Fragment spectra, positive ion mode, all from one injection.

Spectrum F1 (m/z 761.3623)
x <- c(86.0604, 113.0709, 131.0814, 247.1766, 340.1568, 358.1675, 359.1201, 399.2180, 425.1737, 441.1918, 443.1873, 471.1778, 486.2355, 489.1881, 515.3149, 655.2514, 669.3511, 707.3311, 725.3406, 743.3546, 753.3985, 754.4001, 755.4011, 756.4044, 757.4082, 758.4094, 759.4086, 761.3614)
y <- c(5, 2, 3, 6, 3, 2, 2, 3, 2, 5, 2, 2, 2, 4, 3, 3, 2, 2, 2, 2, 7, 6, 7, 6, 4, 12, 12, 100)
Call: Best ion formula, uncertain: C29H54N8NaO14+. Another ion of the same compound would help confirm this. It comes off at 1.2 min.
Peak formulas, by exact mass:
  86.0604 C4H8NO+
  113.0709 C5H9N2O+
  743.3546 C29H52N8NaO13+ (H2O lost)
  761.3614 precursor

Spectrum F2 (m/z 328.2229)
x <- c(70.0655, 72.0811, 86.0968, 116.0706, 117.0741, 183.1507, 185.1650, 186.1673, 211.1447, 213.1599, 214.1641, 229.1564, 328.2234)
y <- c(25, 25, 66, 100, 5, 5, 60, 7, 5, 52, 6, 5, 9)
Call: Tentatively Leu-Val-Pro, CC(C)CC(N)C(=O)NC(C(=O)N1CCCC1C(=O)O)C(C)C or a related isomer (C16H29N3O4, [M+H]+). Class: Carboxylic acids and derivatives. It comes off at 1.3 min.
Candidates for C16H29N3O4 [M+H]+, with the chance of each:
  Ile-Val-Pro, CCC(C)C(N)C(=O)NC(C(=O)N1CCCC1C(=O)O)C(C)C (0.10)
  Val-Ile-Pro, CCC(C)C(NC(=O)C(N)C(C)C)C(=O)N1CCCC1C(=O)O (0.08)
  Leu-Val-Pro, CC(C)CC(N)C(=O)NC(C(=O)N1CCCC1C(=O)O)C(C)C (0.06)
  Val-Leu-Pro, CC(C)CC(NC(=O)C(N)C(C)C)C(=O)N1CCCC1C(=O)O (0.04)
  not listed (0.72)
Peak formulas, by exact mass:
  70.0655 C4H8N+
  72.0811 C4H10N+
  86.0968 C5H12N+
  116.0706 C5H10NO2+
  185.1650 C10H21N2O+
  211.1447 C11H19N2O2+
  213.1599 C11H21N2O2+
  328.2234 precursor

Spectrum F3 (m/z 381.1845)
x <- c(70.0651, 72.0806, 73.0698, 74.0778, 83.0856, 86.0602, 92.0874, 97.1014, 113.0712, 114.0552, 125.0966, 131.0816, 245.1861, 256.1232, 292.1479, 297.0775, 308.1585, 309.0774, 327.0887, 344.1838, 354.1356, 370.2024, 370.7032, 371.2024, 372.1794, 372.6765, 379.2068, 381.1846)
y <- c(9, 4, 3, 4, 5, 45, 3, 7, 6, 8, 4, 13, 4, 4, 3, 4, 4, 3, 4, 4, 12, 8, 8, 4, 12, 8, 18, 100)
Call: Low-mass fragments fit 114.0552 C5H8NO2+, 113.0712 C5H9N2O+, 97.1014 C7H13+, 86.0602 C4H8NO+, 83.0856 C6H11+, 72.0806 C4H10N+, 70.0651 C4H8N+. Commonly read as 70.0651 (proline immonium), though other structures fit. It comes off at 1.3 min.

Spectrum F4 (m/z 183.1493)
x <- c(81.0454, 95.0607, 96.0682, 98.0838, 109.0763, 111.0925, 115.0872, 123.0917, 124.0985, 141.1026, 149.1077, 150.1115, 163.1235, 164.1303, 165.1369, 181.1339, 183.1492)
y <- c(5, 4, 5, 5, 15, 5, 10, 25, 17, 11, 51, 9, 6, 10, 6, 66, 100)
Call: Composition C10H19N2O+; not identified further. It comes off at 1.3 min.
Peak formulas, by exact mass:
  81.0454 C4H5N2+
  95.0607 C5H7N2+ (C5H12O lost)
  109.0763 C6H9N2+ (C4H10O lost)
  111.0925 C6H11N2+ (C4H8O lost)
  115.0872 C5H11N2O+ (C5H8 lost)
  123.0917 C7H11N2+ (C3H8O lost)
  141.1026 C7H13N2O+ (C3H6 lost)
  149.1077 C9H13N2+ (CH6O lost)
  183.1492 precursor

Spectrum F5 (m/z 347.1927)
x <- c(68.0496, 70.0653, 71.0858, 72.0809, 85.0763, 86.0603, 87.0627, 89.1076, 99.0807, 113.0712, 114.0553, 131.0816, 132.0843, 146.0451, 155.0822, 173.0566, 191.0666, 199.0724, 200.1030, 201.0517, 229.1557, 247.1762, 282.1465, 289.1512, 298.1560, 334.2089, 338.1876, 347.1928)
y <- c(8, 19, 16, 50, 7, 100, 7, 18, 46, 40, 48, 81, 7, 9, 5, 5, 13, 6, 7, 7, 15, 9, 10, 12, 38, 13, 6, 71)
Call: Low-mass fragments fit 114.0553 C5H8NO2+, 113.0712 C5H9N2O+, 89.1076 C4H13N2+, 86.0603 C4H8NO+, 85.0763 C4H9N2+, 72.0809 C4H10N+, 71.0858 C5H11+, 70.0653 C4H8N+, 68.0496 C4H6N+. Commonly read as 70.0653 (proline immonium), though other structures fit. It comes off at 1.4 min.

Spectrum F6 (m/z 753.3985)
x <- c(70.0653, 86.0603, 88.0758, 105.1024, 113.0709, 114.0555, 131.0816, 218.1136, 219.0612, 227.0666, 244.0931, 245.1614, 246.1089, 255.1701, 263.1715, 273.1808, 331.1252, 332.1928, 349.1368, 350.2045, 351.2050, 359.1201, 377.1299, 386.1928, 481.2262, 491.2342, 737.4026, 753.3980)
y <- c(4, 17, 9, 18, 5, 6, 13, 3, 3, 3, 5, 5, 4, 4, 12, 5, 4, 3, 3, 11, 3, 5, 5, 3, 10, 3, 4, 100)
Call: Low-mass fragments fit 114.0555 C5H8NO2+, 113.0709 C5H9N2O+, 105.1024 C4H13N2O+, 88.0758 C4H10NO+, 86.0603 C4H8NO+, 70.0653 C4H8N+. Commonly read as 70.0653 (proline immonium), though other structures fit. It comes off at 1.4 min.

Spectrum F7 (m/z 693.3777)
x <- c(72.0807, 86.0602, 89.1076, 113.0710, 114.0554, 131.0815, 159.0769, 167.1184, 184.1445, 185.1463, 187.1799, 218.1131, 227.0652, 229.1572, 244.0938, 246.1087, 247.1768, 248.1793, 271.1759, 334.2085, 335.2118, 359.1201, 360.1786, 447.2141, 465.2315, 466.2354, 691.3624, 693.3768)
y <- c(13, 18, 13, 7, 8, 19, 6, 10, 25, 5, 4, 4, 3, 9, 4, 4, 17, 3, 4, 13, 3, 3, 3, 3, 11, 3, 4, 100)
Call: Best ion formula, uncertain: C28H53N8O12+. It comes off at 1.4 min.
Peak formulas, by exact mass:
  72.0807 C4H10N+
  86.0602 C4H8NO+
  89.1076 C4H13N2+
  113.0710 C5H9N2O+
  114.0554 C5H8NO2+
  159.0769 C6H11N2O3+
  167.1184 C9H15N2O+
  184.1445 C9H18N3O+
  187.1799 C10H23N2O+
  247.1768 C10H23N4O3+
  271.1759 C12H23N4O3+
  334.2085 C13H28N5O5+
  693.3768 precursor

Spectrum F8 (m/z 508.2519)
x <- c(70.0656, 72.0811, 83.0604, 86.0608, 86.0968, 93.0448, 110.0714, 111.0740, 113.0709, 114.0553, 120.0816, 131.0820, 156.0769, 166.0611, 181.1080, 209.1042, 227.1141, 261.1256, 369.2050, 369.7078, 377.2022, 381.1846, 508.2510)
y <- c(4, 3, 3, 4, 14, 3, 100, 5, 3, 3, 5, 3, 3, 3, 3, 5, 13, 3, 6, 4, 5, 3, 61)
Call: C22H34N7O7+; most likely C22H33N7O7 as [M+H]+. No structure assigned. A better scan would help confirm this. It comes off at 1.5 min.
Candidates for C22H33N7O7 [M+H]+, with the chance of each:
  CCC(C)C(NC(=O)CNC(=O)C1CCC(=O)N1)C(=O)NC(Cc1cnc[nH]1)C(=O)NC(C)C(=O)O (in silico) (0.17)
  not listed (0.83)
Peak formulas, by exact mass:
  70.0656 C4H8N+
  86.0608 C4H8NO+
  86.0968 C5H12N+
  110.0714 C5H8N3+
  120.0816 C8H10N+
  369.2050 C19H25N6O2+
  377.2022 C15H29N4O7+
  508.2510 precursor

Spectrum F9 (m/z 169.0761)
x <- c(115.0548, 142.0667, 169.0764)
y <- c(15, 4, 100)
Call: Tentatively Norharman, c1ccc2c(c1)[nH]c1cnccc12 or a related isomer (C11H8N2, [M+H]+). It comes off at 1.6 min.
Candidates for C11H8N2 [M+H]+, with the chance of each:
  Norharman, c1ccc2c(c1)[nH]c1cnccc12 (0.27)
  5-Carboline, c1ccc2c(c1)[nH]c1ccncc12 (0.04)
  not listed (0.69)
Peak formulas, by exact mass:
  115.0548 C9H7+ (C2H2N2 lost)
  169.0764 precursor

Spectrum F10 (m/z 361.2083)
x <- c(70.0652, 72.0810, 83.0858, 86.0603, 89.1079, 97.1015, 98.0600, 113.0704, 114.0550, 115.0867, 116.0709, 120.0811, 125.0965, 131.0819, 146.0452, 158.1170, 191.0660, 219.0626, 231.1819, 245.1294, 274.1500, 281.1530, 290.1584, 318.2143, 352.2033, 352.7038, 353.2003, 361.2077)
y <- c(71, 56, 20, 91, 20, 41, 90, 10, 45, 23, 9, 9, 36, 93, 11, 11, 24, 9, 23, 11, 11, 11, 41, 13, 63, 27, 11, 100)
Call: Best ion formula, uncertain: C15H29N4O6+. The call may need more than this one scan. It comes off at 1.6 min.
Candidates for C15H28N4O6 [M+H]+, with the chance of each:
  Ile-Gln-Thr, CCC(C)C(N)C(=O)NC(CCC(N)=O)C(=O)NC(C(=O)O)C(C)O (0.15)
  Leu-Gln-Thr, CC(C)CC(N)C(=O)NC(CCC(N)=O)C(=O)NC(C(=O)O)C(C)O (0.05)
  not listed (0.80)
Peak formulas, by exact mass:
  70.0652 C4H8N+
  72.0810 C4H10N+
  83.0858 C6H11+
  86.0603 C4H8NO+
  89.1079 C4H13N2+
  97.1015 C7H13+
  98.0600 C5H8NO+
  113.0704 C5H9N2O+
  114.0550 C5H8NO2+
  115.0867 C5H11N2O+
  116.0709 C5H10NO2+
  120.0811 C8H10N+
  125.0965 C8H13O+
  146.0452 C5H8NO4+
  158.1170 C8H16NO2+
  191.0660 C6H11N2O5+
  219.0626 C7H11N2O6+
  231.1819 C10H23N4O2+
  245.1294 C14H17N2O2+
  290.1584 C13H24NO6+ (C2H5N3 lost)
  361.2077 precursor

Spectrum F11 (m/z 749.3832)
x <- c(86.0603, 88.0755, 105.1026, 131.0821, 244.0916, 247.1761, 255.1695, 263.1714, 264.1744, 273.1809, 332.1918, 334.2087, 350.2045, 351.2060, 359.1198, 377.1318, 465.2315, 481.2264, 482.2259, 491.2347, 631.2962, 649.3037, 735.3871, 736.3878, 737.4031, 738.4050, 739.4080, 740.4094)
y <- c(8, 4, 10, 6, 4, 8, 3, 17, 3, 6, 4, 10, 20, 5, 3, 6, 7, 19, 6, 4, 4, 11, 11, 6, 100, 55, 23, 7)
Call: Low-mass fragments fit 105.1026 C4H13N2O+, 86.0603 C4H8NO+. It comes off at 1.7 min.

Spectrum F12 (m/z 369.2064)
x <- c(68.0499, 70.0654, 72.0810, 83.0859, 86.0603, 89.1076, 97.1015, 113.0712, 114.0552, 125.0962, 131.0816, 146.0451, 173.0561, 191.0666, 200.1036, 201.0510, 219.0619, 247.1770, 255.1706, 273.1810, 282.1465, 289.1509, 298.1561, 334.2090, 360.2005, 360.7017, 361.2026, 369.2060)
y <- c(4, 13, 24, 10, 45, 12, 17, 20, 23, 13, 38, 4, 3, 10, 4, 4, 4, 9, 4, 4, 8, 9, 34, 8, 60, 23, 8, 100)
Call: Low-mass fragments fit 114.0552 C5H8NO2+, 113.0712 C5H9N2O+, 97.1015 C7H13+, 89.1076 C4H13N2+, 86.0603 C4H8NO+, 83.0859 C6H11+, 72.0810 C4H10N+, 70.0654 C4H8N+, 68.0499 C4H6N+. Commonly read as 70.0654 (proline immonium), though other structures fit. It comes off at 1.7 min.

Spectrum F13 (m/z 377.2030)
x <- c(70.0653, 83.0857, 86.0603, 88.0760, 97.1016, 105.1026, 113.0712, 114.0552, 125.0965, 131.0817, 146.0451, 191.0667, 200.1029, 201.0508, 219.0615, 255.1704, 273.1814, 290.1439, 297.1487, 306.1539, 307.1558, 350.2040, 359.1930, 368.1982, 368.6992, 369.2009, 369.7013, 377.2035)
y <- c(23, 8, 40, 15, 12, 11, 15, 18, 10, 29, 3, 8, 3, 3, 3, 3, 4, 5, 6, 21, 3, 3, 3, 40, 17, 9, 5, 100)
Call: Low-mass fragments fit 114.0552 C5H8NO2+, 113.0712 C5H9N2O+, 105.1026 C4H13N2O+, 97.1016 C7H13+, 88.0760 C4H10NO+, 86.0603 C4H8NO+, 83.0857 C6H11+, 70.0653 C4H8N+. Commonly read as 70.0653 (proline immonium), though other structures fit. It comes off at 1.7 min.

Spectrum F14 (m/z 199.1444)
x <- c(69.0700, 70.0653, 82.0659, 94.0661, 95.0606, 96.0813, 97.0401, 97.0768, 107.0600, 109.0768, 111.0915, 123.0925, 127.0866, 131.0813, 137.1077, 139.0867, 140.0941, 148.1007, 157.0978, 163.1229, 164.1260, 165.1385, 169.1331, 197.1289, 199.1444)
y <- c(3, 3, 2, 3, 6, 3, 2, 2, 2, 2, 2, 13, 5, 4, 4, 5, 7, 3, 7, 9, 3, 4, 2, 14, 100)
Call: Best ion formula, uncertain: C10H19N2O2+. It comes off at 1.9 min.
Peak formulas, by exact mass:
  69.0700 C5H9+
  70.0653 C4H8N+
  82.0659 C5H8N+
  94.0661 C6H8N+
  95.0606 C5H7N2+
  96.0813 C6H10N+
  97.0401 C4H5N2O+
  97.0768 C5H9N2+
  107.0600 C6H7N2+ (C4H12O2 lost)
  109.0768 C6H9N2+ (C4H10O2 lost)
  111.0915 C6H11N2+ (C4H8O2 lost)
  123.0925 C7H11N2+ (C3H8O2 lost)
  127.0866 C6H11N2O+ (C4H8O lost)
  137.1077 C8H13N2+ (C2H6O2 lost)
  139.0867 C7H11N2O+ (C3H8O lost)
  157.0978 C7H13N2O2+ (C3H6 lost)
  163.1229 C10H15N2+ (2 H2O lost)
  169.1331 C9H17N2O+ (CH2O lost)
  199.1444 precursor

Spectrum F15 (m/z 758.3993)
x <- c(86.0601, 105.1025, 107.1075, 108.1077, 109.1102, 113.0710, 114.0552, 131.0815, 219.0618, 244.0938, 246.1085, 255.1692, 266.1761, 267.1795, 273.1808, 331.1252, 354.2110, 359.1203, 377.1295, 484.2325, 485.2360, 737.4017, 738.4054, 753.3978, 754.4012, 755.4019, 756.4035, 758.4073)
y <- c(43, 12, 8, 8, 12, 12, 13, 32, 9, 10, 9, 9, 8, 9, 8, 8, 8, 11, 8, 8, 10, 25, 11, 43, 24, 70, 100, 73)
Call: Low-mass fragments fit 114.0552 C5H8NO2+, 113.0710 C5H9N2O+, 105.1025 C4H13N2O+, 86.0601 C4H8NO+. It comes off at 1.9 min.

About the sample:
Organism: Burkholderia cenocepacia
Acquired on: impact II
Genotype: wild type
Medium: M9 minimal medium
Method: positive mode, impact II
Strain: K56-2
Extract: C18 SPE
Project: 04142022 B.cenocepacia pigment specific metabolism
Tags: Burkholderia cenocepacia, pyomelanin, biotransformation, methylthiolation, SCFM2
